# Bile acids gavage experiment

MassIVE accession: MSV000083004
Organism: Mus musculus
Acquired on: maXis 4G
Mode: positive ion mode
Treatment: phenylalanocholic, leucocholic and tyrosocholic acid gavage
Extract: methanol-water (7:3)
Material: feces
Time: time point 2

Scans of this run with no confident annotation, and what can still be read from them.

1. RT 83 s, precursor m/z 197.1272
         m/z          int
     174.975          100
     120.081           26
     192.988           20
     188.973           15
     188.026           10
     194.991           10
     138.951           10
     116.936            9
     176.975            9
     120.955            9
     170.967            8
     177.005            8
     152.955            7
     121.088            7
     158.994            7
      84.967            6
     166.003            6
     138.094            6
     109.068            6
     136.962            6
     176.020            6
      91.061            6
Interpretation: Best ion formula, uncertain: C10H17N2O2+. Much of the strong signal is not assigned to this ion.

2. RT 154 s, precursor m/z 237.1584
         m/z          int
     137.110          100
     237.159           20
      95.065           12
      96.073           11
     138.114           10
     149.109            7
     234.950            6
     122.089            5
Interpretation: Best ion formula, uncertain: C13H21N2O2+. Much of the strong signal is not assigned to this ion.

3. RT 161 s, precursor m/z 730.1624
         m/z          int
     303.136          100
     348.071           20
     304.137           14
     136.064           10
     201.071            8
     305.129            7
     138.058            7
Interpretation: [M+H]+ of C23H37N7O14P2S; best candidate, uncertain: 3'-dephospho-acetyl-coenzyme A, CC(=O)SCCNC(=O)CCNC(=O)C(O)C(C)(C)COP(=O)(O)OP(=O)(O)OCC1OC(n2cnc3c(N)ncnc32)C(O)C1O. Class: Fatty Acyls.
Possible structures for C23H37N7O14P2S [M+H]+ (probability): 3'-dephospho-acetyl-coenzyme A, CC(=O)SCCNC(=O)CCNC(=O)C(O)C(C)(C)COP(=O)(O)OP(=O)(O)OCC1OC(n2cnc3c(N)ncnc32)C(O)C1O, p=0.68; something else, p=0.32
Peaks: 138.058: C4H12NO2S+

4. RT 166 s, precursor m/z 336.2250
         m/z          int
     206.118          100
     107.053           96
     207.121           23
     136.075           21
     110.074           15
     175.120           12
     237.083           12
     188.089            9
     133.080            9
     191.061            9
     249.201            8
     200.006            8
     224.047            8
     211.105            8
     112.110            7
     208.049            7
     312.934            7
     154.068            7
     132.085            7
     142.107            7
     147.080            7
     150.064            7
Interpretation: Ion formula C18H30N3O3+; adduct and structure open. This scan alone may not settle the call. Much of the strong signal is not assigned to this ion.

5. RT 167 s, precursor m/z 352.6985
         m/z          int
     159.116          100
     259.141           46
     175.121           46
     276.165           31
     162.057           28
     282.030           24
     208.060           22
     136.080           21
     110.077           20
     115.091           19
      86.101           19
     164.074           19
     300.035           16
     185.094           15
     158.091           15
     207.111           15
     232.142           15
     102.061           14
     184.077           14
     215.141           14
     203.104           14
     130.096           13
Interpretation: Not annotated.

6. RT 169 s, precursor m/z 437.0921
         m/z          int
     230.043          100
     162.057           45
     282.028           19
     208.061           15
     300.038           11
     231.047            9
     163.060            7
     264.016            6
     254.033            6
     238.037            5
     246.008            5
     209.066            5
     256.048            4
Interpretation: Best ion formula, uncertain: C20H18N2NaO8+.
Peaks: 208.061: C10H10NO4+; 230.043: C10H9NNaO4+

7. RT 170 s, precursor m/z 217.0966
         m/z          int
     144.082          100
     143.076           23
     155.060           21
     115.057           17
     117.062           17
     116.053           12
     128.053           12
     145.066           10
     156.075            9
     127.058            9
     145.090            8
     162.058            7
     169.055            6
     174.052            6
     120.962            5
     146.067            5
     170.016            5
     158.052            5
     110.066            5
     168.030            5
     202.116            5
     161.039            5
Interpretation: Ion C12H13N2O2+, likely [M+H]+ of C12H12N2O2; structure open.
Peaks: 144.082: C10H10N+; 145.066: C10H9O+; 155.060: C10H7N2+

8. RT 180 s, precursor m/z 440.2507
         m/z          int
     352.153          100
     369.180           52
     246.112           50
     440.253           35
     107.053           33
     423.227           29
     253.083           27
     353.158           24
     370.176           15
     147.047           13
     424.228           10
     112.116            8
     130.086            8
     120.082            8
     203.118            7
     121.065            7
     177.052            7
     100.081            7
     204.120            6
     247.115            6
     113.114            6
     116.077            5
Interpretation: Precursor loses NH3 to 423.227. Small ions: 120.082 C8H10N+.

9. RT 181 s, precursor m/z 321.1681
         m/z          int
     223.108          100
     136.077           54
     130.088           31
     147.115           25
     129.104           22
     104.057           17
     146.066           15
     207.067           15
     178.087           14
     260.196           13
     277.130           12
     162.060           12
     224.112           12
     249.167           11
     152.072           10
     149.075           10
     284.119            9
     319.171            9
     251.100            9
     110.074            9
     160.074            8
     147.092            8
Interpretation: Small ions: 136.077 C8H10NO+.

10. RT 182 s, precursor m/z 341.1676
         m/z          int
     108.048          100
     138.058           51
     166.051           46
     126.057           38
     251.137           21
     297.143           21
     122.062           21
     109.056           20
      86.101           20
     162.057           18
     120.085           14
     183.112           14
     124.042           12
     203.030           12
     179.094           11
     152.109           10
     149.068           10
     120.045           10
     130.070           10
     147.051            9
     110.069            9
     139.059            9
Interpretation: Unknown.

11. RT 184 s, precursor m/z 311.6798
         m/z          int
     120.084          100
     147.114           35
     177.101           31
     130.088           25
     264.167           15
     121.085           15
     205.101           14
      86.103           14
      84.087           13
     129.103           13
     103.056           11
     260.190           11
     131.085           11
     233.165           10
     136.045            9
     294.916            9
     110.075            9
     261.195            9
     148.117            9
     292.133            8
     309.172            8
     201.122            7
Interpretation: Not annotated.

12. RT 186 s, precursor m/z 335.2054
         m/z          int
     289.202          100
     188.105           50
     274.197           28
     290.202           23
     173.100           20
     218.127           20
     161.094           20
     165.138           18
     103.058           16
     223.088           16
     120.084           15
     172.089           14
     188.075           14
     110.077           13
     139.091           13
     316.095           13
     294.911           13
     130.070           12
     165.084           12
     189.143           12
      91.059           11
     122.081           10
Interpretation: Precursor loses CH2O2 to 289.202. Small ions: 122.081 C4H12NO3+.

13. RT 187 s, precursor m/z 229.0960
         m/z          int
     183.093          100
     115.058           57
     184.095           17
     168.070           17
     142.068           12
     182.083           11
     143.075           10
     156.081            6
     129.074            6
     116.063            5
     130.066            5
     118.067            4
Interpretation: Ion C13H13N2O2+, likely [M+H]+ of C13H12N2O2; structure open. This scan alone may not settle the call.
Possible structures for C13H12N2O2 [M+H]+ (probability): CC1=NC(C(=O)O)Cc2c1[nH]c1ccccc21, p=0.32; CC1=NCC(C(=O)O)c2c1[nH]c1ccccc21, p=0.04; something else, p=0.64
Peaks: 130.066: C9H8N+; 156.081: C11H10N+; 168.070: C11H8N2+•; 182.083: C12H10N2+•; 183.093: C12H11N2+

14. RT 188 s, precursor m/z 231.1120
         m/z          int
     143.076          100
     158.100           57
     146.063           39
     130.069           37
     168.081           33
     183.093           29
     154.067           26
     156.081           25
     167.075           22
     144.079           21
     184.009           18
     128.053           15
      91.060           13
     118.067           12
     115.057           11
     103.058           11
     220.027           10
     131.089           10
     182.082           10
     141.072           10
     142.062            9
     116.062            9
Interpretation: Ion C13H15N2O2+, likely [M+H]+ of C13H14N2O2; structure open. Much of the strong signal is not assigned to this ion.

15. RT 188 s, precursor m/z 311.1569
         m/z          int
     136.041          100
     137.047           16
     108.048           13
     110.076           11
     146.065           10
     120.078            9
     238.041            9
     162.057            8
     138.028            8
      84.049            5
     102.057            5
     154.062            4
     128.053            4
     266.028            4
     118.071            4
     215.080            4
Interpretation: Best ion formula, uncertain: C15H23N2O5+. The call may need more than this one scan. Much of the strong signal is not assigned to this ion.

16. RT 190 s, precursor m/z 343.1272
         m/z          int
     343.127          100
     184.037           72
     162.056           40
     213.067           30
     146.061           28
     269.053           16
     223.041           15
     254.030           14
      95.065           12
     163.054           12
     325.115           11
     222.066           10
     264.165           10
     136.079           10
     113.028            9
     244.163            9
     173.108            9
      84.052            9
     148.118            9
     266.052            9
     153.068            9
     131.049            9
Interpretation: Unassigned.

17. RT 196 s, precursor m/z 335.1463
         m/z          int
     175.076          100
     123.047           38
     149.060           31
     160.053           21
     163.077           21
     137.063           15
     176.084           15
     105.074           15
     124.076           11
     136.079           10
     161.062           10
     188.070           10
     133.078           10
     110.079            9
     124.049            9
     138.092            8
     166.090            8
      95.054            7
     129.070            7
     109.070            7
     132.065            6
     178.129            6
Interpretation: Ion C18H23O6+, likely [M+H]+ of C18H22O6; structure open.
Peaks: 129.070: C10H9+; 149.060: C9H9O2+; 160.053: C10H8O2+•; 175.076: C11H11O2+; 176.084: C11H12O2+•

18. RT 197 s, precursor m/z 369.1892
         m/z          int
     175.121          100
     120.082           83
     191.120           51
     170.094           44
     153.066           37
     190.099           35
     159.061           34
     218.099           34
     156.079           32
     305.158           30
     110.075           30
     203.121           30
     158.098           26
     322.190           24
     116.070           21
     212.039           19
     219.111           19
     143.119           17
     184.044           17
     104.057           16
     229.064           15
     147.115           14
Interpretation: Small ions: 143.119 C7H15N2O+, 116.070 C5H10NO2+.

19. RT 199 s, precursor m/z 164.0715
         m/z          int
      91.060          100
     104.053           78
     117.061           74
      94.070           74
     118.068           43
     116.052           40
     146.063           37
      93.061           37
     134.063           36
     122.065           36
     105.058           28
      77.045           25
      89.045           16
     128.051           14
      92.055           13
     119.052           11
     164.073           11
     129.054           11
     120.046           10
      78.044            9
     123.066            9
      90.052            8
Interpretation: Precursor loses H2O to 146.063, CH2O to 134.063, 2 H2O to 128.051, CH2O2 to 118.068.

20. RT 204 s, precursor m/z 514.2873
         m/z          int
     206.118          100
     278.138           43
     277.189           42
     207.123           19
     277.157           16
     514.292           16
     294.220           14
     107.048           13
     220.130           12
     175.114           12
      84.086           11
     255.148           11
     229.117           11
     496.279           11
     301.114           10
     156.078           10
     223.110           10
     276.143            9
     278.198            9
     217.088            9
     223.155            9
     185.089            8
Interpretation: Precursor loses H2O to 496.279. Formula candidates: C24H46NNaO7P+ (92% of fragment height).

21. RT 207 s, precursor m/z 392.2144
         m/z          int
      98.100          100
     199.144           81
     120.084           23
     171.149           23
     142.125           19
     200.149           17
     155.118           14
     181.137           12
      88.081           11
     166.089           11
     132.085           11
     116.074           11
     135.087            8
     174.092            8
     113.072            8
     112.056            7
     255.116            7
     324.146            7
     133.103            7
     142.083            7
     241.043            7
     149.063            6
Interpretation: Small ions: 113.072 C5H9N2O+.

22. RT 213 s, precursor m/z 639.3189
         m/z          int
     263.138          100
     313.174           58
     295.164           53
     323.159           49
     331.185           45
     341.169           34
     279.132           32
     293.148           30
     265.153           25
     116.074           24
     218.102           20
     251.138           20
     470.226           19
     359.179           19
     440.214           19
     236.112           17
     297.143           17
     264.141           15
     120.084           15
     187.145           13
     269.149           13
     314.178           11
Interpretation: Best ion formula, uncertain: C30H47N4O11+.
Possible structures for C30H46N4O11 [M+H]+ (probability): CC(C)CC(NC(=O)C(NCC(=O)C(O)C(O)C(O)CO)C(C)O)C(=O)NC(Cc1ccccc1)C(=O)N1CCCC1C(=O)O (in silico), p=0.14; something else, p=0.86
Peaks: 187.145: C9H19N2O2+; 218.102: C9H16NO5+; 236.112: C9H18NO6+; 251.138: C13H19N2O3+; 263.138: C14H19N2O3+; 269.149: C13H21N2O4+; 297.143: C14H21N2O5+; 440.214: C18H34NO11+
